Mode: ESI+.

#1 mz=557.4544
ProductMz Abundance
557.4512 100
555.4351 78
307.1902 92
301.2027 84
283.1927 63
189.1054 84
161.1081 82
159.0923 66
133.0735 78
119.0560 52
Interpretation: No annotation. tR 615 s.

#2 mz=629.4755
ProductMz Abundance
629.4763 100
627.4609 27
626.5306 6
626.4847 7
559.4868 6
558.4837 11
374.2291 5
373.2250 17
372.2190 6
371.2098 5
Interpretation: Ion formula probably C37H66NaO6+. tR 615 s.

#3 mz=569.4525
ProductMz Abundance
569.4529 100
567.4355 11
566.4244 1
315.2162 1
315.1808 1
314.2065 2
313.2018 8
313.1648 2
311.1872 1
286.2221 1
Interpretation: Candidate ion formulas, none certain: C32H61N2O6+ (score 0.27, explains 60%). tR 608 s.

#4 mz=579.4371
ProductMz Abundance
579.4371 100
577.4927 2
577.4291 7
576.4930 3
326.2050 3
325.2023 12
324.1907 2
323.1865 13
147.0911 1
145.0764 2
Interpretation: Fragments with one fitting formula: 147.0911 C9H11N2+, 145.0764 C9H9N2+. tR 611 s.

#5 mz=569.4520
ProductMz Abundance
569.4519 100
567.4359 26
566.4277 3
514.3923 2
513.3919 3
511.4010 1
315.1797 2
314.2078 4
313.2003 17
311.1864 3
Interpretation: Candidate ion formulas, none certain: C32H61N2O6+ (score 0.12, explains 75%). tR 607 s.

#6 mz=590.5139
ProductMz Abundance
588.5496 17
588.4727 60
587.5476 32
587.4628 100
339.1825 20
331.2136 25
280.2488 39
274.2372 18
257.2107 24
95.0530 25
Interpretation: Unassigned. tR 605 s.

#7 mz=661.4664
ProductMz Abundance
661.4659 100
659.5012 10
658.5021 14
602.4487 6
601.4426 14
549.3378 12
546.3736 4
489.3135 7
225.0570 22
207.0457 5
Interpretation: Fragment formulas: 601.4426 C35H62NaO6+, 549.3378 C29H50NaO8+. Ion formula probably C37H66NaO8+. tR 612 s.

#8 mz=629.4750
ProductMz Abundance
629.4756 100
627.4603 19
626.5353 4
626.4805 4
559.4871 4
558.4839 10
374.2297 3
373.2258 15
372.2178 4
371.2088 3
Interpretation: Ion formula probably C37H66NaO6+. tR 614 s.

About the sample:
Sample origin: Sarcophyton glaucum
Acquired on: maXis
Study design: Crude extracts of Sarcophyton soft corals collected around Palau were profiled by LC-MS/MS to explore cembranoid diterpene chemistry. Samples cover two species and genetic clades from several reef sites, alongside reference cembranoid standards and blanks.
Latitude and longitude as deposited: 7.27 N, 134.53 E
Setting: Short Drop-Off
Method: C18 reverse phase, ESI positive, maXis
Material: soft coral crude extract
Extract: dichloromethane-methanol (1:1)
Strain: S. glaucum clade F
Data set: Sarcophyton coral samples from Palau
